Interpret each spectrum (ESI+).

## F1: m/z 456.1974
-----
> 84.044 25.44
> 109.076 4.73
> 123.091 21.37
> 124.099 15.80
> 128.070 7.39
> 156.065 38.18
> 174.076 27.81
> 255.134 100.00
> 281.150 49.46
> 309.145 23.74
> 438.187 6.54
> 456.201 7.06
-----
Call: Formula candidates: C20H30N3O9+ (94% of fragment height). The first would be C20H29N3O9 as [M+H]+. Under C20H30N3O9+: fragment formulas: 438.187 C20H28N3O8+, 309.145 C15H21N2O5+, 281.150 C14H21N2O4+, 255.134 C12H19N2O4+, 174.076 C7H12NO4+, 156.065 C7H10NO3+, 128.070 C6H10NO2+, 123.091 C7H11N2+, 109.076 C6H9N2+, 84.044 C4H6NO+. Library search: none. Retention 2.3 min.

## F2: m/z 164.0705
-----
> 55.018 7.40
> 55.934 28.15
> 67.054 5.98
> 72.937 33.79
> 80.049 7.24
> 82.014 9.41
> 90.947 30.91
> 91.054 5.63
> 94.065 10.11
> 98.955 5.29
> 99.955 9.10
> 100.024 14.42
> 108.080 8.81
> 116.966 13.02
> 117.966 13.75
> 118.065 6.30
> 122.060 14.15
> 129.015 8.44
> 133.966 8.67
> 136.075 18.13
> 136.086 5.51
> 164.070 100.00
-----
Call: Ion formula C9H10NO2+; adduct and structure open. This scan alone may not settle the call. Retention 2.3 min.

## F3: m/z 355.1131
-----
> 84.044 17.55 "C4H6NO+"
> 85.028 9.15 "C4H5O2+"
> 87.044 7.47 "C4H7O2+"
> 96.044 8.70 "C5H6NO+"
> 134.060 9.76 "C8H8NO+"
> 135.043 7.04 "C8H7O2+"
> 152.070 11.72 "C8H10NO2+"
> 162.022 7.13
> 168.065 10.78 "C8H10NO3+ loss of C7H9NO5"
> 179.082 7.26 "C9H11N2O2+ loss of C6H8O6"
> 180.066 11.31 "C9H10NO3+ loss of C6H9NO5"
> 189.102 14.65 "C11H13N2O+ loss of C4H6O7"
> 190.106 18.40
> 207.113 7.81 "C11H15N2O2+ loss of C4H4O6"
> 208.117 19.57
> 225.087 10.64 "C10H13N2O4+ loss of C5H6O4"
> 225.124 8.40
> 226.127 29.59
> 235.108 13.11 "C12H15N2O3+ loss of C3H4O5"
> 263.103 100.00 "C13H15N2O4+ loss of C2H4O4"
> 291.098 11.73
> 309.109 24.39
-----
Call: Ion formula probably C15H19N2O8+. Class: Carboxylic acids and derivatives. (p = 0.63). Retention 2.1 min.

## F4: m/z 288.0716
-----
> 69.034 4.89 "C4H5O+"
> 84.045 100.00 "C4H6NO+"
> 85.029 26.66 "C4H5O2+"
> 97.029 25.00 "C5H5O2+ loss of C6H9NO6"
> 102.055 10.02 "C4H8NO2+ loss of C7H6O6"
> 112.040 5.36 "C5H6NO2+ loss of C6H8O6"
> 113.024 37.38 "C5H5O3+ loss of C6H9NO5"
> 124.040 7.34 "C6H6NO2+ loss of C5H8O6"
> 130.051 47.85 "C5H8NO3+ loss of C6H6O5"
> 134.061 26.76 "C8H8NO+ loss of C3H6O7"
> 148.061 9.09
> 150.056 17.20
> 156.066 14.48
> 162.056 4.11
> 178.051 8.54
> 180.067 7.49
> 224.057 8.27
-----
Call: Likely formula C11H13NO8 ([M+H]+, ion C11H14NO8+). Class: Carboxylic acids and derivatives. (p = 0.75). Retention 2.0 min.

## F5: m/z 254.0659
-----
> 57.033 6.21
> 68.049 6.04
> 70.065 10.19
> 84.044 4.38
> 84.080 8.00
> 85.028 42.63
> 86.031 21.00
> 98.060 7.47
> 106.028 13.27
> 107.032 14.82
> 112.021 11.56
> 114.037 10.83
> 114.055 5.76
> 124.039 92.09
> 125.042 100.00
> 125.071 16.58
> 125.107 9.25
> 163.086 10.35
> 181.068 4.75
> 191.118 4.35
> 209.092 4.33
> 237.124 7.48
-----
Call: Ion formula probably C11H12NO6+. Some main peaks are unassigned, so the spectrum may be mixed. Retention 1.8 min.

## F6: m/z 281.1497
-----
> 87.044 100.00 "C4H7O2+ loss of C10H14N2O2"
> 123.092 7.62 "C7H11N2+ loss of C7H10O4"
> 149.107 35.28 "C9H13N2+ loss of C5H8O4"
> 151.123 8.50 "C9H15N2+ loss of C5H6O4"
> 177.102 21.01 "C10H13N2O+ loss of C4H8O3"
> 195.113 27.00 "C10H15N2O2+ loss of C4H6O2"
> 281.150 18.12 "C14H21N2O4+ precursor"
-----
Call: [M+H]+ of C14H20N2O4; probably Val-Tyr, CC(C)C(N)C(=O)NC(Cc1ccc(O)cc1)C(=O)O or a near isomer. This scan alone may not settle the call. (p = 0.73). Retention 1.9 min.
Possible structures for C14H20N2O4 [M+H]+ (probability): Val-Tyr, CC(C)C(N)C(=O)NC(Cc1ccc(O)cc1)C(=O)O, p=0.46; CCCC(N)C(=O)NC(Cc1ccc(O)cc1)C(=O)O, p=0.03; none of these, p=0.51

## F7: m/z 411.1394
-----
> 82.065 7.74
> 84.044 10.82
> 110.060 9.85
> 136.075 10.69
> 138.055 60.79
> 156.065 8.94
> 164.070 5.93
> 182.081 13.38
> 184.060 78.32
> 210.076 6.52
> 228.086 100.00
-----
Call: Formula candidates: C18H23N2O9+ (96% of fragment height). The first would be C18H22N2O9 as [M+H]+. Under C18H23N2O9+: peaks explained: 228.086 C10H14NO5+, 210.076 C10H12NO4+, 184.060 C8H10NO4+, 182.081 C9H12NO3+, 164.070 C9H10NO2+, 156.065 C7H10NO3+, 138.055 C7H8NO2+, 136.075 C8H10NO+, 110.060 C6H8NO+, 84.044 C4H6NO+, 82.065 C5H8N+. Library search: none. Retention 1.9 min.

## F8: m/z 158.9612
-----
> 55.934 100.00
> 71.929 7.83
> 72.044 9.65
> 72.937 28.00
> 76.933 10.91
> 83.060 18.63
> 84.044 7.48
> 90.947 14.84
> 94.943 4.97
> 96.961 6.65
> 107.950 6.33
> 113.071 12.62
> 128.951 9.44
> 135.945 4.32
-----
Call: Reads as inorganic or metal-containing ion. (p = 0.80). Retention 2.3 min.

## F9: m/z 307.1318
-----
> 72.081 74.66 "C4H10N+"
> 74.024 90.97 "C2H4NO2+"
> 75.027 50.54 "C3H7S+"
> 85.028 5.75 "C4H5O2+"
> 102.055 7.25 "C4H8NO2+"
> 114.092 33.69 "C6H12NO+ loss of C6H11NO4S"
> 130.051 5.36
> 136.076 7.71 "C8H10NO+ loss of C4H13NO4S"
> 149.027 25.56 "C5H9O3S+ loss of C7H14N2O2"
> 163.203 4.46
> 166.054 100.00
> 260.996 4.95
> 307.133 6.95 "C12H23N2O5S+ precursor"
-----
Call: Ion formula probably C12H23N2O5S+. (p = 0.53). Retention 2.1 min.
Possible structures for C12H22N2O5S [M+H]+ (probability): CC(=O)NC(C(=O)NC(CCS(C)=O)C(=O)O)C(C)C (in silico), p=0.20; none of these, p=0.80

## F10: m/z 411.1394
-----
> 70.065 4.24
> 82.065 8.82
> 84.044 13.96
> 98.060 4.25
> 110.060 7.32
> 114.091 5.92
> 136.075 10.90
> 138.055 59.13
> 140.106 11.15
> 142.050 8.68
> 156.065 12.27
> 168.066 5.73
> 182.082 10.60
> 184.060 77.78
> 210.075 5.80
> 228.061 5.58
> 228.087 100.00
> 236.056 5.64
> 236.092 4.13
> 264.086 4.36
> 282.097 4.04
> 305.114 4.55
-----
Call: Formula candidates: C18H23N2O9+ (92% of fragment height). The first would be C18H22N2O9 as [M+H]+. Under C18H23N2O9+: fragment formulas: 305.114 C15H17N2O5+, 282.097 C13H16NO6+, 264.086 C13H14NO5+, 236.092 C12H14NO4+, 236.056 C11H10NO5+, 228.087 C10H14NO5+, 210.075 C10H12NO4+, 184.060 C8H10NO4+, 182.082 C9H12NO3+, 168.066 C8H10NO3+, 156.065 C7H10NO3+, 142.050 C6H8NO3+, 140.106 C8H14NO+, 138.055 C7H8NO2+, 136.075 C8H10NO+, 114.091 C6H12NO+, 110.060 C6H8NO+, 98.060 C5H8NO+, 84.044 C4H6NO+, 82.065 C5H8N+, 70.065 C4H8N+. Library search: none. Retention 2.2 min.

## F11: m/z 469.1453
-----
> 70.029 9.53 "C3H4NO+"
> 84.044 12.83 "C4H6NO+"
> 85.028 6.04 "C4H5O2+"
> 96.044 7.82 "C5H6NO+"
> 108.044 10.98 "C6H6NO+"
> 130.050 7.56 "C5H8NO3+"
> 136.039 18.76 "C7H6NO2+"
> 148.061 7.70 "C5H10NO4+"
> 154.050 24.82 "C7H8NO3+"
> 156.065 7.57 "C7H10NO3+"
> 180.066 12.34 "C9H10NO3+"
> 182.045 100.00 "C8H8NO4+"
> 200.055 83.79 "C8H10NO5+"
> 226.071 96.68 "C10H12NO5+"
> 244.082 6.75 "C10H14NO6+"
> 252.087 10.60 "C12H14NO5+"
> 276.087 10.42 "C14H14NO5+ loss of C6H11NO6"
> 294.097 7.68 "C14H16NO6+ loss of C6H9NO5"
> 296.077 7.63 "C13H14NO7+ loss of C7H11NO4"
> 322.092 12.52 "C15H16NO7+ loss of C5H9NO4"
> 379.150 12.00 "C18H23N2O7+ loss of C2H2O4"
> 423.141 11.85 "C19H23N2O9+ loss of CH2O2"
-----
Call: Likely formula C20H24N2O11 ([M+H]+, ion C20H25N2O11+). (p = 0.79). Retention 2.3 min.

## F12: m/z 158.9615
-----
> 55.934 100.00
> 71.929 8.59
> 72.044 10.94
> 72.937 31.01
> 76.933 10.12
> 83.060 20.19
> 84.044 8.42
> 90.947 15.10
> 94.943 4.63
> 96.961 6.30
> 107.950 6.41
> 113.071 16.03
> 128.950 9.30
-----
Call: Reads as inorganic or metal-containing ion. (p = 0.80). Retention 2.2 min.

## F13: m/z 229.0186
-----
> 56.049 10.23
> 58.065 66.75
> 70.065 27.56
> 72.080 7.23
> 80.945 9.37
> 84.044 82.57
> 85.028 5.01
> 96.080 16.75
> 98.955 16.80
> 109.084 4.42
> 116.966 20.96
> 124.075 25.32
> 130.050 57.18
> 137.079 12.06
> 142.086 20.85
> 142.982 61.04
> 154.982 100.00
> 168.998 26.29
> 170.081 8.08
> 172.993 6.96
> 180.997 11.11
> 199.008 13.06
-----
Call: Mass differences fit CH2O to 199.008, C2H4O2 to 168.998. No confident formula. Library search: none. Retention 1.9 min.

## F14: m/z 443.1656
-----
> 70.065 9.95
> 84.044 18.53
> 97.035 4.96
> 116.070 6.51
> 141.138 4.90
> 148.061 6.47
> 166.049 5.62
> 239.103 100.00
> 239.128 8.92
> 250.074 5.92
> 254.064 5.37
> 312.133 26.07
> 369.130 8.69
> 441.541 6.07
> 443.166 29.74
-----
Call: By mass alone: 116.070 C5H10NO2+, 84.044 C4H6NO+, 70.065 C4H8N+. Commonly read as 84.044 (glutamate or glutamine fragment), though other structures fit. No confident formula. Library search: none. Retention 1.8 min.

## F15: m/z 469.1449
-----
> 70.029 9.08 "C3H4NO+"
> 84.045 17.58 "C4H6NO+"
> 85.029 9.60 "C4H5O2+"
> 96.045 7.72 "C5H6NO+"
> 108.045 11.18 "C6H6NO+"
> 110.072 7.76
> 136.040 12.35 "C7H6NO2+"
> 154.050 17.13 "C7H8NO3+"
> 172.062 5.95
> 180.066 8.36 "C9H10NO3+"
> 182.046 79.54
> 200.057 71.73
> 226.073 100.00 "C13H10N2O2+•"
> 228.088 9.75
> 252.088 7.58
> 276.089 13.95 "C17H12N2O2+•"
> 294.099 6.13
> 296.078 12.72
> 322.095 12.62 "C18H14N2O4+•"
> 371.165 5.73
> 379.154 7.44
> 423.143 7.86
-----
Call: Likely formula C20H24N2O11 ([M+H]+, ion C20H25N2O11+). (p = 0.78). Retention 2.3 min.

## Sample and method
Organism: Amycolatopsis japonicum
MS platform: Orbitrap ID-X
Study design: Spatial metabolomics of Amycolatopsis japonicum on agar plates interacting with different soil bacterial strains. The design compares a strain with a deletion of the EDDS biosynthesis gene with a strain of Sp44 as interaction partners, sampled at several positions on the plate.
Preparation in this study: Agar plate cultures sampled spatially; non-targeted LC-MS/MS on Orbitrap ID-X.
This injection: setting: agar plate
Project: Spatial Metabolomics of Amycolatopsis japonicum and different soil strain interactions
